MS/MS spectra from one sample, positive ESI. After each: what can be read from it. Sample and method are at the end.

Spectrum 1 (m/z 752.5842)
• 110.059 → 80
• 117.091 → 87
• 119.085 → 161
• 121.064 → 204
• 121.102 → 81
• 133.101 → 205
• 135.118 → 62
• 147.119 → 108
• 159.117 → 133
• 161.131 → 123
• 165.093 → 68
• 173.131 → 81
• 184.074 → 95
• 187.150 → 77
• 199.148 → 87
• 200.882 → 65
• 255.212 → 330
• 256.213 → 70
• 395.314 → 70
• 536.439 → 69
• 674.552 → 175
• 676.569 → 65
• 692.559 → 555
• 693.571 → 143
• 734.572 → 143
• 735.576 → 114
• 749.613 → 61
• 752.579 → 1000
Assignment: Mass differences fit H2O to 734.572. Fragments with one fitting formula: 133.101 C10H13+, 121.064 C8H9O+, 119.085 C9H11+, 110.059 C6H8NO+. No confident formula. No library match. Retention time: 11.8 min.

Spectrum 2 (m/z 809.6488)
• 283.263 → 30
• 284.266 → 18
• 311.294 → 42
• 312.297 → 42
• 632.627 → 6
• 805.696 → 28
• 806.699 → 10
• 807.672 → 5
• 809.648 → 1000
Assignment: Best ion formula, uncertain: C46H90NaO9+. Another ion of the same compound would help confirm this. Retention time: 11.9 min.

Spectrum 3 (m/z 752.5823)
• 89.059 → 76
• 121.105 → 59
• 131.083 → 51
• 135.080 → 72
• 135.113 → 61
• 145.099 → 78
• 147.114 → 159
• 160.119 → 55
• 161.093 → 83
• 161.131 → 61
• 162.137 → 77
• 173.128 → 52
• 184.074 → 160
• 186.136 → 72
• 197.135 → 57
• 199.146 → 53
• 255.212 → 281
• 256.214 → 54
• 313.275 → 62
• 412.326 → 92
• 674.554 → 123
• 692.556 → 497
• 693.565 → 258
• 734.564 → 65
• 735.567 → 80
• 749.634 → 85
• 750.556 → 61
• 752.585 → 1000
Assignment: Fragments with one fitting formula: 173.128 C8H17N2O2+, 135.080 C9H11O+, 89.059 C4H9O2+. No confident formula. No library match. Retention time: 12.0 min.

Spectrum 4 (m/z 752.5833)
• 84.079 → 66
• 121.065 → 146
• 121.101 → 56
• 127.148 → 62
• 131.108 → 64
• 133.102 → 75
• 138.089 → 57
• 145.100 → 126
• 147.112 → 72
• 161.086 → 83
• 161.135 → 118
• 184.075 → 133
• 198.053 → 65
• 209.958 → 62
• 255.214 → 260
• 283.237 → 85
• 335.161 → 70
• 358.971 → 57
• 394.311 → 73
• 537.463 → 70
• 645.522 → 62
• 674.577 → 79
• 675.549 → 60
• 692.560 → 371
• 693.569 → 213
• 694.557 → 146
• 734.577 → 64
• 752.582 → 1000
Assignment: Mass differences fit C2H4O2 to 692.560. Fragments with one fitting formula: 147.112 C6H15N2O2+, 121.065 C8H9O+. No confident formula. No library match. Retention time: 11.8 min.

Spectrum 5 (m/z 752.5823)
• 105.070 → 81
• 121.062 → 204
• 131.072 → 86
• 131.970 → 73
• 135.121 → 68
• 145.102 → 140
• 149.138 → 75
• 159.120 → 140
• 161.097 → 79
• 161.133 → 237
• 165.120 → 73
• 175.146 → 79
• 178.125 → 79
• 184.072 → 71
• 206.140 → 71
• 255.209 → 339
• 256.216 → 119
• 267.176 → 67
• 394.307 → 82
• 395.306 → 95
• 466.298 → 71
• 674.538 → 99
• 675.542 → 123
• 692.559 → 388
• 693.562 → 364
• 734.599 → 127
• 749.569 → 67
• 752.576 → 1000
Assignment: Mass differences fit C2H4O2 to 692.559. No confident formula. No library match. Retention time: 11.8 min.

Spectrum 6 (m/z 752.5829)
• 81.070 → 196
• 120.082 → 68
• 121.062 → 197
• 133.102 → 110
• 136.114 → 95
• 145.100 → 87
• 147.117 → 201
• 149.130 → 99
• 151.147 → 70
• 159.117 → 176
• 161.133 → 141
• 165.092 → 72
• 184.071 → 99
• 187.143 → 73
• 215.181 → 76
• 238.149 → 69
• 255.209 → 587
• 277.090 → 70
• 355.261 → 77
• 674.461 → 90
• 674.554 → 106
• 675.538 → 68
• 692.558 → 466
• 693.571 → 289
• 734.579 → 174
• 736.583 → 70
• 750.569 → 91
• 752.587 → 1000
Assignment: Mass differences fit C2H4O2 to 692.558. Fragments with one fitting formula: 151.147 C11H19+, 145.100 C11H13+. No confident formula. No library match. Retention time: 11.9 min.

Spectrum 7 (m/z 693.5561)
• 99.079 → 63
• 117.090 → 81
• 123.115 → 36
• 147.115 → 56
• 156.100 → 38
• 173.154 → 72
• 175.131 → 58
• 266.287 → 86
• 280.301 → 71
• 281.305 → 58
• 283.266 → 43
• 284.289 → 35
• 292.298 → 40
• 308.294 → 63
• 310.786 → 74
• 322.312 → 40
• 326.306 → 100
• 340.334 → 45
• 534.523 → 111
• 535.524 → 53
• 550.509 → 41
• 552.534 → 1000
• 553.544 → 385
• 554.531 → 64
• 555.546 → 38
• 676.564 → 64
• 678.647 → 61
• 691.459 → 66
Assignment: Mass differences fit C2H8NO4P to 552.534. Fragments with one fitting formula: 99.079 C6H11O+. Candidate ion formulas, none certain: C44H73N2O4+, score 0.11. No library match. Retention time: 11.9 min.

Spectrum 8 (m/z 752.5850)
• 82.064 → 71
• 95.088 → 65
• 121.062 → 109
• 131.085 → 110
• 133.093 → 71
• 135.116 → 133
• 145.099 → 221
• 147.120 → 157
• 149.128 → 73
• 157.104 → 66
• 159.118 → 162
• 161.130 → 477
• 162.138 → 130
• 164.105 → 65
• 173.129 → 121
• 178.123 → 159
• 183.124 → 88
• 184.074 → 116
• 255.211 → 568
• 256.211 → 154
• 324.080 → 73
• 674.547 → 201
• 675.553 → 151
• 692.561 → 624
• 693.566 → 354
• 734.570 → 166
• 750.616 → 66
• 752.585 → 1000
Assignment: Mass differences fit C2H4O2 to 692.561. Fragments with one fitting formula: 135.116 C10H15+, 131.085 C10H11+, 82.064 C5H8N+. No confident formula. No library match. Retention time: 11.8 min.

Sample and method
Species: Homo sapiens
Instrument: maXis
Sample metadata: method: maXis QTOF LC-MS
Data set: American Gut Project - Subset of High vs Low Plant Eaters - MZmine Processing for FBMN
Tags: Metabolomics, Feature Based Molecular Networking
Accession: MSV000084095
